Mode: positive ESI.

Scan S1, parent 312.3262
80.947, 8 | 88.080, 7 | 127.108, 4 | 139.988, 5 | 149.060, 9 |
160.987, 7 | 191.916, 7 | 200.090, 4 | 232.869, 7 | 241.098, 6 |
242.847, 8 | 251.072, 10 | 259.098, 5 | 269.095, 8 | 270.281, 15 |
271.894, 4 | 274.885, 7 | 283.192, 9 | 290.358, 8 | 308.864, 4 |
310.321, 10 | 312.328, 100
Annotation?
Ion formula probably C20H42NO+. Retention time: 10.9 min.

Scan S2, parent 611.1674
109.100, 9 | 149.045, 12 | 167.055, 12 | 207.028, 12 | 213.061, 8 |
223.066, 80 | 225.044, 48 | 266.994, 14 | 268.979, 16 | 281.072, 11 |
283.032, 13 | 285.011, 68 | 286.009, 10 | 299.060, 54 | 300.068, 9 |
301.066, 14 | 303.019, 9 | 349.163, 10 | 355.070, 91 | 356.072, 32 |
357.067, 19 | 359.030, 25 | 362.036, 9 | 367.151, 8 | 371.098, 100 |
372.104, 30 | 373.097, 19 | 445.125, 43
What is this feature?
Ion formula probably C21H28N10O10P+. This spectrum alone may not be enough to confirm it. Retention time: 11.1 min.
Annotated peaks: 109.100 = C8H13+

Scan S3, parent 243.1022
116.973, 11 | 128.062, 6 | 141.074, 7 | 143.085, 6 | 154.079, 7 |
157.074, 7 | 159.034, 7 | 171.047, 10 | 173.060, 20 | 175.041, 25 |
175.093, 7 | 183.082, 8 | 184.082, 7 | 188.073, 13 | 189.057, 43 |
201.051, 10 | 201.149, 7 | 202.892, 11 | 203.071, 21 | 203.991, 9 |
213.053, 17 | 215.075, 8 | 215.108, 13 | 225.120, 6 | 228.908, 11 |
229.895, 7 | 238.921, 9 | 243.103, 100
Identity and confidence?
Ion formula probably C15H15O3+. Retention time: 11.4 min.

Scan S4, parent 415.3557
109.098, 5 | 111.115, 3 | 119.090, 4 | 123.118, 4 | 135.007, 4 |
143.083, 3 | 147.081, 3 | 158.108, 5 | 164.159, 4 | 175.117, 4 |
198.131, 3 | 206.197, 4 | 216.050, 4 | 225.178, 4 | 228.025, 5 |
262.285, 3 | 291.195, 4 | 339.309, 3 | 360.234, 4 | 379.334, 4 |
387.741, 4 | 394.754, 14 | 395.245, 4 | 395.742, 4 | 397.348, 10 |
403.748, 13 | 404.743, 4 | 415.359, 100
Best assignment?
Ion formula probably C28H47O2+. A better scan would help confirm this. Retention time: 11.2 min.

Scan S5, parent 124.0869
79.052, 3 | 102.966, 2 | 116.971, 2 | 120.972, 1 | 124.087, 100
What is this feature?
Ion formula probably C6H10N3+. Retention time: 11.1 min.

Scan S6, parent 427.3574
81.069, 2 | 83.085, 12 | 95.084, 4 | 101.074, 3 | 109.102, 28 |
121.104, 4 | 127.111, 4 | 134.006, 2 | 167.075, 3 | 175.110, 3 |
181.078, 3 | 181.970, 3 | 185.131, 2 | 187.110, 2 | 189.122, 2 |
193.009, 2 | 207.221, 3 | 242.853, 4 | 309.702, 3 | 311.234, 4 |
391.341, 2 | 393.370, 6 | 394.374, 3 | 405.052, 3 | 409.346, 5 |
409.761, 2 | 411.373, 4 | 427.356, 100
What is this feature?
Ion formula probably C29H47O2+. Retention time: 11.4 min.
Annotated peaks: 427.356 = precursor; 409.346 = C29H45O+ (loss of H2O); 127.111 = C8H15O+; 109.102 = C8H13+; 83.085 = C6H11+; 81.069 = C6H9+
Structure candidates for C29H46O2 [M+H]+, most likely first: 7-Oxostigmasterol, CCC(C=CC(C)C1CCC2C3C(=O)C=C4CC(O)CCC4(C)C3CCC12C)C(C)C (0.20); CC(CC=CC(C)(C)O)C1CCC2C3C=CC45OCC3(CCC12C)C4CCCC5(C)C (0.05); none of these (0.75)

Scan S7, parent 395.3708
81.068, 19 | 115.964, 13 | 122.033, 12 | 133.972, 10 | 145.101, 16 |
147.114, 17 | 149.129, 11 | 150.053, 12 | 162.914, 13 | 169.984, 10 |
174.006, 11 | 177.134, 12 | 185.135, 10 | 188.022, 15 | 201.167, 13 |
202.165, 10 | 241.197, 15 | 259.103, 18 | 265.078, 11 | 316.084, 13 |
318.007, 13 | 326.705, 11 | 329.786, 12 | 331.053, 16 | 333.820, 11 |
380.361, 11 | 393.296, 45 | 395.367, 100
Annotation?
Ion formula probably C29H47+. A better scan would help confirm this. Much of the strong signal is not assigned to this ion. Retention time: 11.4 min.

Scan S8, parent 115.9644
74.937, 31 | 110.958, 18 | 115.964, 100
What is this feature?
Likely inorganic or metal-containing ion. Retention time: 11.3 min.

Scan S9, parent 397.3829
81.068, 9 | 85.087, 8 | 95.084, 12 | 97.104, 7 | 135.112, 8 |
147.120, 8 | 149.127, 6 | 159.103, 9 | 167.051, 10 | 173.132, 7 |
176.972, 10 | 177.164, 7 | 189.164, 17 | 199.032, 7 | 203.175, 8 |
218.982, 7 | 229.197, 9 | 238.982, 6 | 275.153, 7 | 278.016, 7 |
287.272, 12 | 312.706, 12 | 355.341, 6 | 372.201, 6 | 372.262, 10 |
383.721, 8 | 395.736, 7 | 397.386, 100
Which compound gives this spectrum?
Ion formula probably C29H49+. A better scan would help confirm this. Retention time: 11.2 min.

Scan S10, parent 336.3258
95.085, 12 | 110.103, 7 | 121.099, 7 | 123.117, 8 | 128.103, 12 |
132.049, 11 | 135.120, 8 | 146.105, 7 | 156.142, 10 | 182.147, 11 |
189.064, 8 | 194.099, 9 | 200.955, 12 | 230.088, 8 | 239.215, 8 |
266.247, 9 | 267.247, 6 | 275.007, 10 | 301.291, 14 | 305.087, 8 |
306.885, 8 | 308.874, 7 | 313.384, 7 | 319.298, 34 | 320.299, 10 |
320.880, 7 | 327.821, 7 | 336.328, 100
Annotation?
Ion formula probably C22H42NO+. Retention time: 10.7 min.

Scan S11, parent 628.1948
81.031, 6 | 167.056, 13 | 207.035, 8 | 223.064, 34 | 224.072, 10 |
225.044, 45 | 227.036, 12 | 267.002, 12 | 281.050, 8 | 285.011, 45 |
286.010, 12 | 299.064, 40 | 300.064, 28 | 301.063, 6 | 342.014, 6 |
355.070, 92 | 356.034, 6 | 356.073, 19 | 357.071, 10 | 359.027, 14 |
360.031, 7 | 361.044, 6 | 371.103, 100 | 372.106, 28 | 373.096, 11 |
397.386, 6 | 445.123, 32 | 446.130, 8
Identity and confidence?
Likely siloxane background ion. Retention time: 11.1 min.

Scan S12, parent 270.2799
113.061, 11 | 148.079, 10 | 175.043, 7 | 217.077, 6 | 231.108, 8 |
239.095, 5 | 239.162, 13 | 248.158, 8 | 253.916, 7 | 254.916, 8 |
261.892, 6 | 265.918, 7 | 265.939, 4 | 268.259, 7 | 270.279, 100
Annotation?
Ion formula probably C17H36NO+. A better scan would help confirm this. Retention time: 10.8 min.

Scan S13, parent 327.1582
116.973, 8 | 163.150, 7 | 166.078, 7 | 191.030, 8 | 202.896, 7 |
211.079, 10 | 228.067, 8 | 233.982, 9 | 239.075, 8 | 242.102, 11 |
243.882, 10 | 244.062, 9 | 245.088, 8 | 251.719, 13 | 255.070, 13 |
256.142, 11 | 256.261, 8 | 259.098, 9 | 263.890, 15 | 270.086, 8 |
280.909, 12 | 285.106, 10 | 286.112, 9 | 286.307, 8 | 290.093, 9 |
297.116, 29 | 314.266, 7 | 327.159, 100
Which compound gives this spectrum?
Ion formula probably C20H23O4+. Retention time: 10.7 min.

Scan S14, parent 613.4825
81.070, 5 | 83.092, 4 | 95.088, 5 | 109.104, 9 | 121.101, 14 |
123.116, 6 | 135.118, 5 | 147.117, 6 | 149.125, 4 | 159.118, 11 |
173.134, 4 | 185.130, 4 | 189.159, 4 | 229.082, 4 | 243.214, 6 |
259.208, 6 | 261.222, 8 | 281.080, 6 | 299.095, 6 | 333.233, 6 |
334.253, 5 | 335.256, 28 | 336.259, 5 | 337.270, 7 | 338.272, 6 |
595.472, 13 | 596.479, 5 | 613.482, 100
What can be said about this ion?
Ion C39H65O5+, likely [M+H]+ of C39H64O5; structure open. Likely class: Glycerolipids. Retention time: 11.2 min.
Annotated peaks: 613.482 = precursor; 595.472 = C39H63O4+ (loss of H2O); 335.256 = C21H35O3+; 261.222 = C18H29O+; 259.208 = C18H27O+; 173.134 = C13H17+; 159.118 = C12H15+; 147.117 = C11H15+; 135.118 = C10H15+; 123.116 = C9H15+; 121.101 = C9H13+; 81.070 = C6H9+

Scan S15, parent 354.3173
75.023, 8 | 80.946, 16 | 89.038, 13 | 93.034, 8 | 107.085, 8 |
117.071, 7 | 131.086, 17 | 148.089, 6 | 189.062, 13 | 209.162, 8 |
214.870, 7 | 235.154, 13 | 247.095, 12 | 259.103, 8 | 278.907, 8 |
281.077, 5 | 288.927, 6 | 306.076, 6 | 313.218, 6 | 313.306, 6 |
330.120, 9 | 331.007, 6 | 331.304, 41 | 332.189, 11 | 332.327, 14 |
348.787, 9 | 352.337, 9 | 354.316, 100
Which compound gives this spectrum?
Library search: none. No confident formula. Small ions: 131.086 C10H11+, 117.071 C9H9+. Retention time: 11.0 min.

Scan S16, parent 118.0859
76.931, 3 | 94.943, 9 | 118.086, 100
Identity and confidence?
Composition C5H12NO2+; not identified further. A better scan would help confirm this. Retention time: 10.8 min.

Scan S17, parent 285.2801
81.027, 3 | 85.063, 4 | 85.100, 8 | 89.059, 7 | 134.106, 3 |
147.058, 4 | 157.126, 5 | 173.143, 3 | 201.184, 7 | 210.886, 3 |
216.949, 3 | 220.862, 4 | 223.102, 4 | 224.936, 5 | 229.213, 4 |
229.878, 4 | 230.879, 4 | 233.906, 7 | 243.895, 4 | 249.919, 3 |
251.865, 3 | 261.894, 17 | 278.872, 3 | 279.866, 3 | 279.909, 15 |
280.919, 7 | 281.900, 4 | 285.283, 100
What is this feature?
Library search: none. No confident formula. Small ions: 89.059 C4H9O2+, 85.100 C6H13+. Commonly read as 89.059 (polyethylene glycol unit), though other structures fit. Retention time: 11.1 min.

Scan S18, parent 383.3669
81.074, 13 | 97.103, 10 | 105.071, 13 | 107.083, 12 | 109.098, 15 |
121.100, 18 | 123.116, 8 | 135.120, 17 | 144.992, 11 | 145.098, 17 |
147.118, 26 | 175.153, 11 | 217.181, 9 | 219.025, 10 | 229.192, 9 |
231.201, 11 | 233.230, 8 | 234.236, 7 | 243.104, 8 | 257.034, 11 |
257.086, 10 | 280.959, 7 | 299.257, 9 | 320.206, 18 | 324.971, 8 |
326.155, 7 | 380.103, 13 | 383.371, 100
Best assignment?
Ion formula probably C28H47+. Retention time: 10.7 min.

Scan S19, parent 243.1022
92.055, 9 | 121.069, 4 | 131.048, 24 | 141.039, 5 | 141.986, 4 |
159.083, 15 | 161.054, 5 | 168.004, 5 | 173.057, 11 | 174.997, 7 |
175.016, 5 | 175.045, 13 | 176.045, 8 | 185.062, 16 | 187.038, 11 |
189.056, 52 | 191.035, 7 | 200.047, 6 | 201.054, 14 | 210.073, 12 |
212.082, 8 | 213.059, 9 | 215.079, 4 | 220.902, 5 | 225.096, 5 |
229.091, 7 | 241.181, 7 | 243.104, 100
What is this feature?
Ion C15H15O3+, likely [M+H]+ of C15H14O3; structure open. Retention time: 10.8 min.

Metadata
Sample origin: Citrus sinensis
MS platform: maXis 4G
Preparation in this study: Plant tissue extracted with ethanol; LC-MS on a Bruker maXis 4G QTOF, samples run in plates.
Sample metadata: genotype: rootstock: Sour Orange; material: Roots; hlb disease rating: 2.5; strain: Parson Brown; health: Survivor
Data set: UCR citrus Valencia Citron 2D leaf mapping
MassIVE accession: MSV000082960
